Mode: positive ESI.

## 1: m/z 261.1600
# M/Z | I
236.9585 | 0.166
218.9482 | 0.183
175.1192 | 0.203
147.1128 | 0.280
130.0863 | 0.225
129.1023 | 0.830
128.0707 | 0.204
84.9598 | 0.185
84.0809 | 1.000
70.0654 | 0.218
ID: Tentative formulas, best first: C15H21N2O2+ (score 0.80, explains 57%). Under C15H21N2O2+: main product ions: 147.1128 C6H15N2O2+, 130.0863 C6H12NO2+, 129.1023 C6H13N2O+, 128.0707 C6H10NO2+, 84.0809 C5H10N+, 70.0654 C4H8N+. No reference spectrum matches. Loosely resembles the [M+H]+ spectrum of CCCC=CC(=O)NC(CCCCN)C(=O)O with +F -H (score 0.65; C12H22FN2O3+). Elutes at 14 s.

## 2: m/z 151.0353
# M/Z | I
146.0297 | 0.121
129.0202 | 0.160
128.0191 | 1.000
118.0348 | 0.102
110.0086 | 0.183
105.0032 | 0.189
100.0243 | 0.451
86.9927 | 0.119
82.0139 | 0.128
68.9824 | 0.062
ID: Reads as magnesium adduct ion (MgC5H7N2O2+). Estimated probability 0.79. Elutes at 14 s.

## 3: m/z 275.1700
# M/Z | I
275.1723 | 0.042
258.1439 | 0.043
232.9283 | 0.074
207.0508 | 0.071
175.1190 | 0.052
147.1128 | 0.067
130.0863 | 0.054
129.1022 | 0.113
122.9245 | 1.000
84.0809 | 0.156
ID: By mass alone: 147.1128 C6H15N2O2+, 84.0809 C5H10N+. Formula: undetermined. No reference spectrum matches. Elutes at 15 s.

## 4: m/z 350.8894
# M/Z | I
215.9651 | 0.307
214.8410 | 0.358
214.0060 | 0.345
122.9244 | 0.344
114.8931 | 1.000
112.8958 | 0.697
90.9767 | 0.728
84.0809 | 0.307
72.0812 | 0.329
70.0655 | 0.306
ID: Likely inorganic or metal-containing ion. A better scan would help confirm this. Estimated probability 0.56. Elutes at 15 s.

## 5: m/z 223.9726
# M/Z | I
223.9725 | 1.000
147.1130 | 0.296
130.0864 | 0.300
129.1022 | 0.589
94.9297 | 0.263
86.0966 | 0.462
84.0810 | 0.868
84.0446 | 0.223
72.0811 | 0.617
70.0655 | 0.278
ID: Mass differences fit C5H7NO3 to 94.9297. Formula: undetermined. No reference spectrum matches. Elutes at 16 s.

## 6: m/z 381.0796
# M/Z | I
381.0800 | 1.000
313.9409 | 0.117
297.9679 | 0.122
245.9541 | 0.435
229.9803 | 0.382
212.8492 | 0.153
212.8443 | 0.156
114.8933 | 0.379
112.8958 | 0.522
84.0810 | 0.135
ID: Likely inorganic or metal-containing ion. Estimated probability 0.80. Elutes at 16 s.

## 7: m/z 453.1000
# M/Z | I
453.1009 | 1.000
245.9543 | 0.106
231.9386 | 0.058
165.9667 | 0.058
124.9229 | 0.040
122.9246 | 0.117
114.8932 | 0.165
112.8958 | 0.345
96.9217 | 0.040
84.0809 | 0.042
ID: By mass alone: 84.0809 C5H10N+. Formula: undetermined. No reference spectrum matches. Elutes at 16 s.

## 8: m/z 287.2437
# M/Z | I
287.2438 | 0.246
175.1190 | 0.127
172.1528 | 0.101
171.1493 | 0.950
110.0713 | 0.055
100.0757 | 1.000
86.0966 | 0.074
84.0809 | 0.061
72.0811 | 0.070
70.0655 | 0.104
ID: Likely N1,N12-Diacetylspermine, CC(=O)NCCCNCCCCNCCCNC(C)=O (C14H30N4O2, [M+H]+). Estimated probability 0.72. Elutes at 17 s.
Annotated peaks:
  70.0655 C4H8N+
  72.0811 C4H10N+
  84.0809 C5H10N+
  86.0966 C5H12N+
  100.0757 C5H10NO+ (C9H21N3O lost)
  110.0713 C5H8N3+ (C9H23NO2 lost)
  171.1493 C9H19N2O+ (C5H12N2O lost)
  175.1190 C6H15N4O2+ (C8H16 lost)
  287.2438 C14H31N4O2+ precursor
Ranked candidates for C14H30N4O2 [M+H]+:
  N1,N12-Diacetylspermine, CC(=O)NCCCNCCCCNCCCNC(C)=O 0.72
  something else 0.28

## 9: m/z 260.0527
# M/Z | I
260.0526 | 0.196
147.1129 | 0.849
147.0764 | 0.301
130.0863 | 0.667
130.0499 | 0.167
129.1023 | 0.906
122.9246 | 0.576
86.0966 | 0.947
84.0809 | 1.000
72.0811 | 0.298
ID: Tentative composition C11H11NNaO5+. Another ion of the same compound would help confirm this. Some main peaks are unassigned, so the spectrum may be mixed. Elutes at 17 s.

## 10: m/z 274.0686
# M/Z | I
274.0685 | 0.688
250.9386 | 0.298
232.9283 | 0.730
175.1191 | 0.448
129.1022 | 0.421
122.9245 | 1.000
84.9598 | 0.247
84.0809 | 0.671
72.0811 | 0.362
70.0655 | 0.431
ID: By mass alone: 84.0809 C5H10N+, 72.0811 C4H10N+, 70.0655 C4H8N+. Formula: undetermined. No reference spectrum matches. Elutes at 17 s.

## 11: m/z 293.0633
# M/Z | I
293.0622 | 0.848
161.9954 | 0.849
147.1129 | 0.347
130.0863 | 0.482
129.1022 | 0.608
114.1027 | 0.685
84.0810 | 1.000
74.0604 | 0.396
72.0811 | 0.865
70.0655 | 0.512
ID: By mass alone: 84.0810 C5H10N+, 74.0604 C3H8NO+, 72.0811 C4H10N+, 70.0655 C4H8N+. Formula: undetermined. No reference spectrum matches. Elutes at 17 s.

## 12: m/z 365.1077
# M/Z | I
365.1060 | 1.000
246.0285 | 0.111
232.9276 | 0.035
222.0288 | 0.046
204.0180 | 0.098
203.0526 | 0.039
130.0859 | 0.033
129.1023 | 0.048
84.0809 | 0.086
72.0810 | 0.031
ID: Reads as iron adduct ion (FeC14H29O5S+). Estimated probability 0.53. Elutes at 18 s.

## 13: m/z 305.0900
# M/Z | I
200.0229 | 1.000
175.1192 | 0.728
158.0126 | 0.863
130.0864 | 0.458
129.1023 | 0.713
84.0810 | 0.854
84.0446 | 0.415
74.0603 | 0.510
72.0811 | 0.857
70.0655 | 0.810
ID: By mass alone: 84.0810 C5H10N+, 84.0446 C4H6NO+, 74.0603 C3H8NO+, 72.0811 C4H10N+, 70.0655 C4H8N+. Tentative formulas, best first: C11H18N2O6P+ (score 0.26, explains 90%). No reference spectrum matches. Elutes at 18 s.

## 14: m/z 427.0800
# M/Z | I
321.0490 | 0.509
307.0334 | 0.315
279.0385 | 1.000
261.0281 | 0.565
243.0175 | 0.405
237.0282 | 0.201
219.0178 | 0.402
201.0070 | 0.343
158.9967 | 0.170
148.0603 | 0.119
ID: Tentative formulas, best first: C17H19N2O9S+ (score 0.53, explains 94%). The first would be C17H18N2O9S as [M+H]+. Under C17H19N2O9S+: fragment formulas: 321.0490 C17H9N2O5+, 243.0175 C6H11O8S+, 201.0070 C4H9O7S+, 158.9967 C2H7O6S+, 148.0603 C5H10NO4+. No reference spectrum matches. Elutes at 18 s.

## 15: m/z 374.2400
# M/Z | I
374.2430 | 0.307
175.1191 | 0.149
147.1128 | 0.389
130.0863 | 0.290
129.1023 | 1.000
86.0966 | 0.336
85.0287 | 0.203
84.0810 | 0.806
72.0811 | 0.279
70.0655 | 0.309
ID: [M+H]+ of C16H31N5O5; a weak lead is asparagylleucyllysine, CC(C)CC(NC(=O)C(N)CC(N)=O)C(=O)NC(CCCCN)C(=O)O or something close to it. Estimated probability 0.51. Elutes at 19 s.
Annotated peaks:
  70.0655 C4H8N+
  72.0811 C4H10N+
  84.0810 C5H10N+
  85.0287 C4H5O2+
  86.0966 C5H12N+
  129.1023 C6H13N2O+
  130.0863 C6H12NO2+
  147.1128 C6H15N2O2+
  175.1191 C6H15N4O2+ (C10H17NO3 lost)
  374.2430 C16H32N5O5+ precursor
Ranked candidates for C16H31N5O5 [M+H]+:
  asparagylleucyllysine, CC(C)CC(NC(=O)C(N)CC(N)=O)C(=O)NC(CCCCN)C(=O)O 0.21
  asparagylisoleucyllysine, CCC(C)C(NC(=O)C(N)CC(N)=O)C(=O)NC(CCCCN)C(=O)O 0.07
  something else 0.72

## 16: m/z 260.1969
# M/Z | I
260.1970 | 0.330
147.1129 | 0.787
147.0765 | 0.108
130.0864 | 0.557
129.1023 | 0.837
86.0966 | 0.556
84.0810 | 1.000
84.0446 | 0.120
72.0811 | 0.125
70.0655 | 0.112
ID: C12H26N3O3+; most likely C12H25N3O3 as [M+H]+. No structure assigned. Likely class: Carboxylic acids and derivatives. Estimated probability 0.96. Elutes at 19 s.
Annotated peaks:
  70.0655 C4H8N+ (C8H18N2O3 lost)
  72.0811 C4H10N+ (C8H16N2O3 lost)
  84.0446 C4H6NO+ (C8H20N2O2 lost)
  84.0810 C5H10N+ (C7H16N2O3 lost)
  86.0966 C5H12N+ (C7H14N2O3 lost)
  129.1023 C6H13N2O+ (C6H13NO2 lost)
  130.0864 C6H12NO2+ (C6H14N2O lost)
  147.0765 C5H11N2O3+ (C7H15N lost)
  147.1129 C6H15N2O2+ (C6H11NO lost)
  260.1970 C12H26N3O3+ precursor
Ranked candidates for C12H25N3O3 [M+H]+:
  isoleucyl-lysine, CCC(C)C(N)C(=O)NC(CCCCN)C(=O)O 0.20
  leucyllysine, CC(C)CC(N)C(=O)NC(CCCCN)C(=O)O 0.12
  something else 0.68

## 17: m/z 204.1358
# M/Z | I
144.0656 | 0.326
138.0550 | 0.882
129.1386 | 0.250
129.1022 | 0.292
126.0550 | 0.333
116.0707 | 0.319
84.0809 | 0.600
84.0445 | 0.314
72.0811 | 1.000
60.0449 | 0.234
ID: By mass alone: 144.0656 C6H10NO3+, 129.1386 C7H17N2+, 116.0707 C5H10NO2+, 84.0809 C5H10N+, 84.0445 C4H6NO+, 72.0811 C4H10N+, 60.0449 C2H6NO+. Formula: undetermined. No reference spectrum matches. Elutes at 19 s.

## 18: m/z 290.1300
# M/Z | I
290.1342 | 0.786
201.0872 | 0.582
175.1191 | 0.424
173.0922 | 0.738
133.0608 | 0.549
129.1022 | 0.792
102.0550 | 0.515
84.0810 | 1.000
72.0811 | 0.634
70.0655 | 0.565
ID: By mass alone: 84.0810 C5H10N+, 72.0811 C4H10N+, 70.0655 C4H8N+. Formula: undetermined. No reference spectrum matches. Elutes at 19 s.

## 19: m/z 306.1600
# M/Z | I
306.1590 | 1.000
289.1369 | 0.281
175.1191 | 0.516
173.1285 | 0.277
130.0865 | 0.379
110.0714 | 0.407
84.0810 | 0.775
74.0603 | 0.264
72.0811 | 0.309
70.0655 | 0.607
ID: By mass alone: 84.0810 C5H10N+, 74.0603 C3H8NO+, 72.0811 C4H10N+, 70.0655 C4H8N+. Formula: undetermined. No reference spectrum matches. Elutes at 20 s.

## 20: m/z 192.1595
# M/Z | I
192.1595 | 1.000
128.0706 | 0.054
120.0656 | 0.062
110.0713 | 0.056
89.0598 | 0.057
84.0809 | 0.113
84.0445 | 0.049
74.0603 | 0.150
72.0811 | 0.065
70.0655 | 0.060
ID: Tentative composition C9H22NO3+. Estimated probability 0.70. Elutes at 20 s.
Annotated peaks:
  70.0655 C4H8N+ (C5H14O3 lost)
  72.0811 C4H10N+ (C5H12O3 lost)
  74.0603 C3H8NO+ (C6H14O2 lost)
  84.0445 C4H6NO+ (C5H16O2 lost)
  84.0809 C5H10N+ (C4H12O3 lost)
  89.0598 C4H9O2+ (C5H13NO lost)
  120.0656 C4H10NO3+ (C5H12 lost)
  192.1595 C9H22NO3+ precursor
Ranked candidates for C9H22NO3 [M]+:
  2-[2-(2-hydroxyethoxy)ethoxy]ethyl-trimethylazanium, C[N+](C)(C)CCOCCOCCO 0.42
  something else 0.58

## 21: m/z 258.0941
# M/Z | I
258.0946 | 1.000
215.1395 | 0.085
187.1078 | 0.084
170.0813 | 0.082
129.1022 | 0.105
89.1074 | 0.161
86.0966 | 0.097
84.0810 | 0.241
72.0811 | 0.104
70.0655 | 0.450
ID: [M+Na]+ of C9H17NO6; a weak lead is Methyl 2-acetamido-2-deoxy-glucopyranoside, COC1OC(CO)C(O)C(O)C1NC(C)=O or something close to it. Another ion of the same compound would help confirm this. Estimated probability 0.64. Elutes at 21 s.
Annotated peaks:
  70.0655 C4H8N+ (C5H9NaO6 lost)
  72.0811 C4H10N+ (C5H7NaO6 lost)
  84.0810 C5H10N+ (C4H7NaO6 lost)
  86.0966 C5H12N+ (C4H5NaO6 lost)
  170.0813 C8H12NO3+ (CH5NaO3 lost)
  258.0946 C9H17NNaO6+ precursor

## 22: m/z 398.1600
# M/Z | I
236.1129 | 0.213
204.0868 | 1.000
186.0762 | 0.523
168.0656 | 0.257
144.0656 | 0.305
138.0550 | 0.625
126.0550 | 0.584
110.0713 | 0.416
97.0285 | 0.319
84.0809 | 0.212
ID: Tentative composition C22H24NO6+. Estimated probability 0.53. Elutes at 22 s.
Annotated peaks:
  84.0809 C5H10N+
  97.0285 C5H5O2+
  126.0550 C6H8NO2+
  138.0550 C7H8NO2+
  144.0656 C6H10NO3+
  168.0656 C8H10NO3+
  186.0762 C8H12NO4+
  204.0868 C8H14NO5+ (C14H10O lost)

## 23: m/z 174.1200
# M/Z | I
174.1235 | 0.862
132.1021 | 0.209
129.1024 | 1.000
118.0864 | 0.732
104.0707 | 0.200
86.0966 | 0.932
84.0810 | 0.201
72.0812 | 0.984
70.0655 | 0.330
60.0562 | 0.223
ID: Formula: undetermined. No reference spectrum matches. Elutes at 24 s.

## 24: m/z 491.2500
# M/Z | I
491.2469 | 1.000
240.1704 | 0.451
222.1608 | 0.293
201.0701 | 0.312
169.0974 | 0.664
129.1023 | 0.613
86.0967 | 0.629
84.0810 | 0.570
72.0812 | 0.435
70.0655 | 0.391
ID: By mass alone: 86.0967 C5H12N+, 84.0810 C5H10N+, 72.0812 C4H10N+, 70.0655 C4H8N+. Formula: undetermined. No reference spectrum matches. Elutes at 24 s.

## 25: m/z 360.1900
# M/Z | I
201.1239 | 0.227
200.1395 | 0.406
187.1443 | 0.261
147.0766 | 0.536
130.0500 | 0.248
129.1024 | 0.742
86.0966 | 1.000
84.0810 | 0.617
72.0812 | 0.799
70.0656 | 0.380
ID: Tentative composition C14H26N5O6+. A better scan would help confirm this. Estimated probability 0.70. Elutes at 25 s.
Annotated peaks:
  70.0656 C4H8N+
  72.0812 C4H10N+
  84.0810 C5H10N+
  86.0966 C5H12N+
  129.1024 C6H13N2O+
  130.0500 C5H8NO3+
  147.0766 C5H11N2O3+
  187.1443 C9H19N2O2+ (C5H7N3O4 lost)
  200.1395 C9H18N3O2+ (C5H8N2O4 lost)
  201.1239 C9H17N2O3+ (C5H9N3O3 lost)
Ranked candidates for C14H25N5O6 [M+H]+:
  Asn-Asn-Ile, CCC(C)C(NC(=O)C(CC(N)=O)NC(=O)C(N)CC(N)=O)C(=O)O 0.19
  Asn-Asn-Leu, CC(C)CC(NC(=O)C(CC(N)=O)NC(=O)C(N)CC(N)=O)C(=O)O 0.04
  something else 0.77

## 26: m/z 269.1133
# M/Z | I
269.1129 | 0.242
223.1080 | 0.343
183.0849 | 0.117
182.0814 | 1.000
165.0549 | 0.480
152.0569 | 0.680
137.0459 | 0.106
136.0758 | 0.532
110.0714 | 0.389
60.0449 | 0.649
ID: [M+H]+ of C12H16N2O5; a weak lead is Ser-Tyr, NC(CO)C(=O)NC(Cc1ccc(O)cc1)C(=O)O or something close to it. Estimated probability 0.68. Elutes at 25 s.
Annotated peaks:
  60.0449 C2H6NO+
  136.0758 C8H10NO+ (C4H7NO4 lost)
  165.0549 C9H9O3+ (C3H8N2O2 lost)
  182.0814 C9H12NO3+ (C3H5NO2 lost)
  223.1080 C11H15N2O3+ (CH2O2 lost)
  269.1129 C12H17N2O5+ precursor
Ranked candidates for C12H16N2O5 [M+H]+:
  Ser-Tyr, NC(CO)C(=O)NC(Cc1ccc(O)cc1)C(=O)O 0.68
  something else 0.32

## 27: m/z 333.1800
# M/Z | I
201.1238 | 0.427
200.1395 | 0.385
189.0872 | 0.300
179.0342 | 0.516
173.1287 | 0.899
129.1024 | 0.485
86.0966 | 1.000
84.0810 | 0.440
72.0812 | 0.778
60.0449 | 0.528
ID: Tentative formulas, best first: C18H25N2O4+ (score 0.58, explains 86%). The first would be C18H24N2O4 as [M+H]+. Under C18H25N2O4+: fragment formulas: 201.1238 C9H17N2O3+, 189.0872 C7H13N2O4+, 179.0342 C9H7O4+, 173.1287 C8H17N2O2+, 129.1024 C6H13N2O+, 86.0966 C5H12N+, 84.0810 C5H10N+, 72.0812 C4H10N+, 60.0449 C2H6NO+. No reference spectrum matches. Elutes at 26 s.

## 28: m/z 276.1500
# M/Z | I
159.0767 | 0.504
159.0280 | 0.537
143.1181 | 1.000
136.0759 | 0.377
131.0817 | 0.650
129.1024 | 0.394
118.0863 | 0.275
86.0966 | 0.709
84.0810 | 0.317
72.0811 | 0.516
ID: By mass alone: 131.0817 C5H11N2O2+, 86.0966 C5H12N+, 84.0810 C5H10N+, 72.0811 C4H10N+. Formula: undetermined. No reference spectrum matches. Elutes at 26 s.

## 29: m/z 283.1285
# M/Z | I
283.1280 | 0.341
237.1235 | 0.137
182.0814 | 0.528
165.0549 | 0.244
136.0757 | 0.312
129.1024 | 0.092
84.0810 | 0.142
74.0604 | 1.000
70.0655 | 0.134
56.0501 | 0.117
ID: Likely Thr-Tyr, CC(O)C(N)C(=O)NC(Cc1ccc(O)cc1)C(=O)O or a close isomer (C13H18N2O5, [M+H]+). Estimated probability 0.75. Elutes at 26 s.
Annotated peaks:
  56.0501 C3H6N+
  70.0655 C4H8N+
  74.0604 C3H8NO+
  84.0810 C5H10N+ (C8H9NO5 lost)
  129.1024 C6H13N2O+ (C7H6O4 lost)
  136.0757 C8H10NO+ (C5H9NO4 lost)
  165.0549 C9H9O3+ (C4H10N2O2 lost)
  182.0814 C9H12NO3+ (C4H7NO2 lost)
  237.1235 C12H17N2O3+ (CH2O2 lost)
  283.1280 C13H19N2O5+ precursor
Ranked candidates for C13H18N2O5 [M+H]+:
  Thr-Tyr, CC(O)C(N)C(=O)NC(Cc1ccc(O)cc1)C(=O)O 0.75
  something else 0.25

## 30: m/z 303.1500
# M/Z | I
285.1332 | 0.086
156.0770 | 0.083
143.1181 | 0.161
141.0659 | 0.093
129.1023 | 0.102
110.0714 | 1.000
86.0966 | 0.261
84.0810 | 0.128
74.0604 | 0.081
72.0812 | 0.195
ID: By mass alone: 141.0659 C6H9N2O2+, 86.0966 C5H12N+, 84.0810 C5H10N+, 74.0604 C3H8NO+, 72.0812 C4H10N+. Formula: undetermined. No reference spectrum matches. Elutes at 27 s.

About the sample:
Sample origin: Rattus norvegicus
Instrument: Q Exactive
Preparation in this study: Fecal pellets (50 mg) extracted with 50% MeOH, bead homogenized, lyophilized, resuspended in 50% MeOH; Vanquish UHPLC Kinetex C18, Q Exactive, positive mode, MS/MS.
Material: feces
Project: ONR RatStudy
